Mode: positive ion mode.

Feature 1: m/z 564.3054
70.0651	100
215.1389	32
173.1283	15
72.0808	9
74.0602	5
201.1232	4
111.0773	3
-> Fragments with one fitting formula: 173.1283 C8H17N2O2+, 72.0808 C4H10N+, 70.0651 C4H8N+. Observed at 5.9 min. Energy setting: 50.

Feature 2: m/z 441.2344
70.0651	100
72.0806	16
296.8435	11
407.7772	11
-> C20H33N4O7+; most likely C20H32N4O7 as [M+H]+. No structure assigned. This scan alone may not settle the call. Confidence 0.93. Observed at 5.9 min. Energy setting: 50.
Annotated peaks: 70.0651: C4H8N+; 72.0806: C4H10N+

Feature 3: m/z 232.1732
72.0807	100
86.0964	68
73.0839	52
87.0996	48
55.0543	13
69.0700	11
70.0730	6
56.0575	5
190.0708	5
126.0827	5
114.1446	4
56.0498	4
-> Tentatively ValylIsoleucine, CCC(C)C(NC(=O)C(N)C(C)C)C(=O)O or a related isomer (C11H22N2O3, [M+H]+). Likely class: Carboxylic acids and derivatives. The selected precursor is its M+1 isotope peak. Confidence 0.51. Observed at 5.9 min. Energy setting: 50.

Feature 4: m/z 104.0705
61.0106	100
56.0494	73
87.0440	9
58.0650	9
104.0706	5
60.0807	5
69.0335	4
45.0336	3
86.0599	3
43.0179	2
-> C4H10NO2+; most likely C4H9NO2 as [M+H]+. No structure assigned. Much of the strong signal is not assigned to this ion. Observed at 5.9 min. Energy setting: 50.

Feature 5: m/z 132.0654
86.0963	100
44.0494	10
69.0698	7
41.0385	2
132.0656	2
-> Tentative composition C5H10NO3+. Much of the strong signal is not assigned to this ion. The spectrum may be mixed. Observed at 5.9 min. Energy setting: 50.

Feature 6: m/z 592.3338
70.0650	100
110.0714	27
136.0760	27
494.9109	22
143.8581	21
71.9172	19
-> Fragments with one fitting formula: 136.0760 C8H10NO+, 110.0714 C5H8N3+, 70.0650 C4H8N+. Observed at 5.9 min. Energy setting: 50.

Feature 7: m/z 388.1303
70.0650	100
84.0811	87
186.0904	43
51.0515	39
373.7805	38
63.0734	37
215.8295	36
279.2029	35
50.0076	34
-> Tentatively Thr-Val-Met, CSCCC(NC(=O)C(NC(=O)C(N)C(C)O)C(C)C)C(=O)O or a related isomer (C14H27N3O5S, [M+K]+). Likely class: Carboxylic acids and derivatives. Another ion of the same compound would help confirm this. Confidence 0.62. Observed at 5.9 min. Energy setting: 50.
Annotated peaks: 70.0650: C4H8N+; 84.0811: C5H10N+; 186.0904: C12H12NO+

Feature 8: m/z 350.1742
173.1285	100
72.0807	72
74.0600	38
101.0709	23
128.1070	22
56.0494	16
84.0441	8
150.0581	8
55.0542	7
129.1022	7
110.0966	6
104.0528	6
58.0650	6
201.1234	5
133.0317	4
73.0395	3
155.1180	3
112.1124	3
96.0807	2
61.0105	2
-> Tentatively Thr-Val-Met, CSCCC(NC(=O)C(NC(=O)C(N)C(C)O)C(C)C)C(=O)O or a related isomer (C14H27N3O5S, [M+H]+). Likely class: Carboxylic acids and derivatives. Confidence 0.68. Observed at 5.9 min. Energy setting: 50.
Annotated peaks: 55.0542: C4H7+; 56.0494: C3H6N+; 58.0650: C3H8N+; 72.0807: C4H10N+; 74.0600: C3H8NO+; 84.0441: C4H6NO+; 101.0709: C4H9N2O+; 104.0528: C4H10NS+; 110.0966: C7H12N+; 128.1070: C7H14NO+; 129.1022: C6H13N2O+; 150.0581: C5H12NO2S+; 173.1285: C8H17N2O2+; 201.1234: C9H17N2O3+
Candidates for C14H27N3O5S [M+H]+, with the chance of each: Thr-Val-Met, CSCCC(NC(=O)C(NC(=O)C(N)C(C)O)C(C)C)C(=O)O: 68%; Val-Thr-Met, CSCCC(NC(=O)C(NC(=O)C(N)C(C)C)C(C)O)C(=O)O: 5%; none of these: 27%

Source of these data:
Sample origin: Escherichia coli
Mass spectrometer: Thermo Orbitrap Exploris 240
Time: 2 h
Strain: clinical isolate
Dose: 4x MIC
Material: culture supernatant
Data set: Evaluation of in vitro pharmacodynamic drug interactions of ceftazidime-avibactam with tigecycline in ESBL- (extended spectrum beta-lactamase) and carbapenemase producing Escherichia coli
